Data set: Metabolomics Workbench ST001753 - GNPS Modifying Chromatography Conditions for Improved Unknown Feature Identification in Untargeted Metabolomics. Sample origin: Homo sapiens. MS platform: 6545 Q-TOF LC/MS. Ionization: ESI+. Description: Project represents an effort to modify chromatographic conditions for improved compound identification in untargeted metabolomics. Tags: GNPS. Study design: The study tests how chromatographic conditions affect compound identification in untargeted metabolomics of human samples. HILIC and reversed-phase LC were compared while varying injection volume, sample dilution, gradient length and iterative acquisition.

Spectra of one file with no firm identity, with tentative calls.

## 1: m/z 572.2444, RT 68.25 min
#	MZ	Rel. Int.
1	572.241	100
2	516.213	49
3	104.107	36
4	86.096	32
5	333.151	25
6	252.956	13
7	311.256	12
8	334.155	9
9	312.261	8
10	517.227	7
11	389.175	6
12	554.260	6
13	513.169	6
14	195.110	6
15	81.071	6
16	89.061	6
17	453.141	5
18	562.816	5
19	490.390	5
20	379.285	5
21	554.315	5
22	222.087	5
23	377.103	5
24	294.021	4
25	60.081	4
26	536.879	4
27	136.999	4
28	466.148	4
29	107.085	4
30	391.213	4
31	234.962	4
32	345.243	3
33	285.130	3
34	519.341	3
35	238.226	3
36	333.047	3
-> Small ions: 107.085 C8H11+, 104.107 C5H14NO+, 86.096 C5H12N+, 60.081 C3H10N+. Possible markers: 104.107 (choline), 86.096 (leucine or isoleucine immonium).

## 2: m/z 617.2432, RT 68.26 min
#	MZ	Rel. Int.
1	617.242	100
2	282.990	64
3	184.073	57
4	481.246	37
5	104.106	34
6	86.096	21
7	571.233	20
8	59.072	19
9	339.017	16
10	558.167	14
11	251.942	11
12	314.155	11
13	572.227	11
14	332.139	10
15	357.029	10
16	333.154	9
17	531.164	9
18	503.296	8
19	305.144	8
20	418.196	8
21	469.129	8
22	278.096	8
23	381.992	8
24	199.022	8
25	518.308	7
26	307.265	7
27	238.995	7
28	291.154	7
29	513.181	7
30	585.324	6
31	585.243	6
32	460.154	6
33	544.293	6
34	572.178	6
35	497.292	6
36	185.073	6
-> Small ions: 104.106 C5H14NO+, 86.096 C5H12N+. Possible markers: 104.106 (choline).

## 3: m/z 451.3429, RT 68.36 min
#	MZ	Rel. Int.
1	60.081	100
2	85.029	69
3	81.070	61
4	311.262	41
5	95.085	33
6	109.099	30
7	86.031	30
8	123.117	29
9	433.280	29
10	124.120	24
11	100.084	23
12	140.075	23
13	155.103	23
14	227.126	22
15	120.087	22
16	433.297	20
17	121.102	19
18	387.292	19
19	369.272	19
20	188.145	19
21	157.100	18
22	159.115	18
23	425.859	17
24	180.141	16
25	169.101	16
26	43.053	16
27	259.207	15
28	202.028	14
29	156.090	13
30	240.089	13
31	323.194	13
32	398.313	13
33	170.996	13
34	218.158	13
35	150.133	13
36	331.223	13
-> Small ions: 169.101 C13H13+, 157.100 C12H13+, 123.117 C9H15+, 121.102 C9H13+, 95.085 C7H11+, 85.029 C4H5O2+, 81.070 C6H9+, 60.081 C3H10N+, 43.053 C3H7+. Possible markers: 85.029 (the acylcarnitine marker).

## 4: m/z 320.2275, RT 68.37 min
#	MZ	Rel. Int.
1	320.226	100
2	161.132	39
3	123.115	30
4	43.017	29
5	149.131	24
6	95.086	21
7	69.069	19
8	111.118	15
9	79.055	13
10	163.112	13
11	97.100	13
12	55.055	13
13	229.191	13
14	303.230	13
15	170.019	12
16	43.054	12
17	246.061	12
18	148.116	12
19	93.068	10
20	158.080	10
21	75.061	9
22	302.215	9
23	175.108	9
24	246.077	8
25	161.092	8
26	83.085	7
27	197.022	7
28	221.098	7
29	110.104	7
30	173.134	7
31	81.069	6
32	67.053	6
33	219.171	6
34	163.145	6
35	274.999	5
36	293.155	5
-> Small ions: 161.092 C6H13N2O3+, 95.086 C7H11+, 83.085 C6H11+, 79.055 C6H7+, 69.069 C5H9+, 55.055 C4H7+, 43.054 C3H7+, 43.017 C2H3O+.

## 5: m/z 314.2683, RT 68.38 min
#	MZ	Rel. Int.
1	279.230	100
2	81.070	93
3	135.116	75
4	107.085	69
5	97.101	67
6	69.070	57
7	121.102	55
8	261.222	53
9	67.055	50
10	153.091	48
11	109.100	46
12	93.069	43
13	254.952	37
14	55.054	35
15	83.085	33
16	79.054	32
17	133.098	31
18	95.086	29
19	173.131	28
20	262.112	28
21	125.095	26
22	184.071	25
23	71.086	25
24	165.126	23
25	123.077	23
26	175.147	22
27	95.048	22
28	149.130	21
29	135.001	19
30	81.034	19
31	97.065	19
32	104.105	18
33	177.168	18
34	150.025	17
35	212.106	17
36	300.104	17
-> Best ion formula, uncertain: C18H36NO3+.
Assigned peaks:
55.054: C4H7+
67.055: C5H7+
69.070: C5H9+
71.086: C5H11+
79.054: C6H7+
81.070: C6H9+
83.085: C6H11+
95.086: C7H11+
97.065: C6H9O+
97.101: C7H13+
107.085: C8H11+
109.100: C8H13+
121.102: C9H13+
125.095: C8H13O+
135.116: C10H15+
153.091: C9H13O2+
165.126: C11H17O+
261.222: C18H29O+

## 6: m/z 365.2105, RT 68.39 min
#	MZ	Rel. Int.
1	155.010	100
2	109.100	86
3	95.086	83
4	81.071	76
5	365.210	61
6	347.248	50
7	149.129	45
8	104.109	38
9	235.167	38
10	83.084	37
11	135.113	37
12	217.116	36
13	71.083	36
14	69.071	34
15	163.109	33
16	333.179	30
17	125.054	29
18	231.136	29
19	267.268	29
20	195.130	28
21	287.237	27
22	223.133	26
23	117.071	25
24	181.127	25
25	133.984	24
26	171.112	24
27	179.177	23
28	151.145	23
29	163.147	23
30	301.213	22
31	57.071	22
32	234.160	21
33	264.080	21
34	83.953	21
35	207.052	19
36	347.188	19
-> Best ion formula, uncertain: C24H29O3+. Some main peaks are unassigned, so the spectrum may be mixed.

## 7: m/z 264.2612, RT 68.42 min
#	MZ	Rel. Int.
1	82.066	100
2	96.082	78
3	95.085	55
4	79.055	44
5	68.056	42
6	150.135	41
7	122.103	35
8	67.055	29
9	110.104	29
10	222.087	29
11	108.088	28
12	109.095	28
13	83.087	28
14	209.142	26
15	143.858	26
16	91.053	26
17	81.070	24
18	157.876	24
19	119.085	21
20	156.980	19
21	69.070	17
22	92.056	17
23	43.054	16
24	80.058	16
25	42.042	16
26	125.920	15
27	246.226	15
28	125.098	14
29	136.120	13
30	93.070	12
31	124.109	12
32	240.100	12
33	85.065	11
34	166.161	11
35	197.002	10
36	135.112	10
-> Small ions: 43.054 C3H7+.

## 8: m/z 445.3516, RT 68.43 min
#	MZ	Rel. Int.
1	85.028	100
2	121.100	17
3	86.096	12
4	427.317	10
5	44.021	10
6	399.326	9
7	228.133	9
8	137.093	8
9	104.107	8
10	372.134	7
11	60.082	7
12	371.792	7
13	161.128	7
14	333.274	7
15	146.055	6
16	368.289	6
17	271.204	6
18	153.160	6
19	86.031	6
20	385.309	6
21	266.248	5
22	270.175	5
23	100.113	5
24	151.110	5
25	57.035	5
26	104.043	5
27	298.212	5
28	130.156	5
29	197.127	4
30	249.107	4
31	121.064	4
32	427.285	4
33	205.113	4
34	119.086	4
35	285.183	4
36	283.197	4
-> Small ions: 161.128 C7H17N2O2+, 104.107 C5H14NO+, 86.096 C5H12N+, 85.028 C4H5O2+. Possible markers: 85.028 (the acylcarnitine marker).

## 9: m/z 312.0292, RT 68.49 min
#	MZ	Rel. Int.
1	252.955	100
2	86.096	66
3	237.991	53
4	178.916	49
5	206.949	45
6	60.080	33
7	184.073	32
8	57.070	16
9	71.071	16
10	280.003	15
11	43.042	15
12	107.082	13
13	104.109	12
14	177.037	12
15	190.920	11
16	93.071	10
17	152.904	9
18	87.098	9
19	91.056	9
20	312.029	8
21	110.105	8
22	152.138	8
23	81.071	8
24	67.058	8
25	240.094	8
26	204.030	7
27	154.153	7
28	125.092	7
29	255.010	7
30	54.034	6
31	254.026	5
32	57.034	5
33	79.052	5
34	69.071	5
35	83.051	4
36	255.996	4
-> Neutral losses: CH4O to 280.003. Small ions: 86.096 C5H12N+, 81.071 C6H9+, 60.080 C3H10N+, 57.070 C4H9+, 54.034 C3H4N+.

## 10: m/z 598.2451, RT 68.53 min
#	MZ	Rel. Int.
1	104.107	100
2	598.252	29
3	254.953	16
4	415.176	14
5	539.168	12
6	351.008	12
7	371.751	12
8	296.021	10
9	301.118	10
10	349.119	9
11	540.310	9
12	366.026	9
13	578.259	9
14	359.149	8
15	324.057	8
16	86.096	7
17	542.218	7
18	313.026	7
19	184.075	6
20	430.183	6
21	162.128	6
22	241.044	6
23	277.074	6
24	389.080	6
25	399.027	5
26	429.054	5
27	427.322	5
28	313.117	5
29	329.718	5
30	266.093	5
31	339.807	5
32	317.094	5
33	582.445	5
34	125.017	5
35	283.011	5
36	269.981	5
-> Small ions: 104.107 C5H14NO+, 86.096 C5H12N+. Possible markers: 104.107 (choline).

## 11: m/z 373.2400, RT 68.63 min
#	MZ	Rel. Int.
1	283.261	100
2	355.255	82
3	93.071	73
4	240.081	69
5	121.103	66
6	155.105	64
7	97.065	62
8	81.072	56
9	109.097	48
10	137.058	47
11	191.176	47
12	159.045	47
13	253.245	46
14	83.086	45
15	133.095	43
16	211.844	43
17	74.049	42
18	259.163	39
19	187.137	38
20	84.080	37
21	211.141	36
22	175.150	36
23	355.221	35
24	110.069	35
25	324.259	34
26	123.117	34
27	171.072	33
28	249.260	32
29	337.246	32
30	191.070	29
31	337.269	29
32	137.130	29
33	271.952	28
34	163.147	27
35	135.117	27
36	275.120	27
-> Small ions: 163.147 C12H19+, 135.117 C10H15+, 123.117 C9H15+, 97.065 C6H9O+, 84.080 C5H10N+, 83.086 C6H11+. Possible markers: 84.080 (lysine or pipecolate immonium).

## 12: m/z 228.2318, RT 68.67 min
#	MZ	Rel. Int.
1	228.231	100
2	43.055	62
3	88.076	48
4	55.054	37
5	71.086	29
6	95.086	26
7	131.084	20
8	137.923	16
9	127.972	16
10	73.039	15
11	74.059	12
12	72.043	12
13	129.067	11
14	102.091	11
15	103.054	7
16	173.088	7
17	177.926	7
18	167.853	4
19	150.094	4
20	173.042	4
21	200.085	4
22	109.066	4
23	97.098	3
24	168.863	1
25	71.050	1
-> Tentatively Tetradecanamide, CCCCCCCCCCCCCC(N)=O or a related isomer (C14H29NO, [M+H]+).
Structure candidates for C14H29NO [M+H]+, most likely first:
Tetradecanamide, CCCCCCCCCCCCCC(N)=O 0.62
NN-Dimethyllauramide, CCCCCCCCCCCC(=O)N(C)C 0.09
something else 0.29
Assigned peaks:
43.055: C3H7+
55.054: C4H7+
71.086: C5H11+
74.059: C3H8NO+
88.076: C4H10NO+
95.086: C7H11+
102.091: C5H12NO+
228.231: C14H30NO+ (precursor)

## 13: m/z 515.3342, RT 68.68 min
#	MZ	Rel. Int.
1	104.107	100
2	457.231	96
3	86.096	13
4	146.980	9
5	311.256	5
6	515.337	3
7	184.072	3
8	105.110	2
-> Small ions: 104.107 C5H14NO+, 86.096 C5H12N+. Possible markers: 104.107 (choline).

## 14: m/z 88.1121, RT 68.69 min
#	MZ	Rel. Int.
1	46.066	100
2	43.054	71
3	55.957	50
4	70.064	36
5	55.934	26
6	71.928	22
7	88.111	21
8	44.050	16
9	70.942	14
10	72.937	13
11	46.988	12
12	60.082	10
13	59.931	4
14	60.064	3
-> C5H14N+; most likely C5H13N as [M+H]+. No structure assigned. Likely class: Organonitrogen compounds.
Structure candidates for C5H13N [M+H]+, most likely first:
N-ethylpropan-2-amine, CCNC(C)C 0.06
N,N-dimethylpropan-1-amine, CCCN(C)C 0.05
something else 0.89
Assigned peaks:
43.054: C3H7+
44.050: C2H6N+
46.066: C2H8N+
88.111: C5H14N+ (precursor)

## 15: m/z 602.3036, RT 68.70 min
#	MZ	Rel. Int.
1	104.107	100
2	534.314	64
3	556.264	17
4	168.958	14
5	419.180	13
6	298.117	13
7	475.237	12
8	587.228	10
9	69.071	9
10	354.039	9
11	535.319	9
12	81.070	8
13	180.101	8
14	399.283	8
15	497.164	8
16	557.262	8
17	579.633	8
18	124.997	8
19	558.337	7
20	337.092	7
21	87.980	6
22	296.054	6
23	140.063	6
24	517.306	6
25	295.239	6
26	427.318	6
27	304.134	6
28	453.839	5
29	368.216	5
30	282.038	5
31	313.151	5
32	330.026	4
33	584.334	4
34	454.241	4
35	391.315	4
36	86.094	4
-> Neutral losses: C2H6O to 556.264. Small ions: 104.107 C5H14NO+, 81.070 C6H9+. Possible markers: 104.107 (choline).

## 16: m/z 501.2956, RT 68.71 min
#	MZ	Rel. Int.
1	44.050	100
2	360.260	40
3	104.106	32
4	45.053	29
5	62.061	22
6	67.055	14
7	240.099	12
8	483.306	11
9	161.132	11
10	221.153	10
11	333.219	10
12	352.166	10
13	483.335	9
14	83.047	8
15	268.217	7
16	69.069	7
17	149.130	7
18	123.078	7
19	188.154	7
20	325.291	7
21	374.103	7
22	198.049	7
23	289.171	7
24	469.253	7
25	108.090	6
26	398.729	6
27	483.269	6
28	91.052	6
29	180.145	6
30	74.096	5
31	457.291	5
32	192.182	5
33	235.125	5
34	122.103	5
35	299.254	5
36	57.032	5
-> Small ions: 161.132 C12H17+, 74.096 C4H12N+, 67.055 C5H7+, 62.061 C2H8NO+, 44.050 C2H6N+.
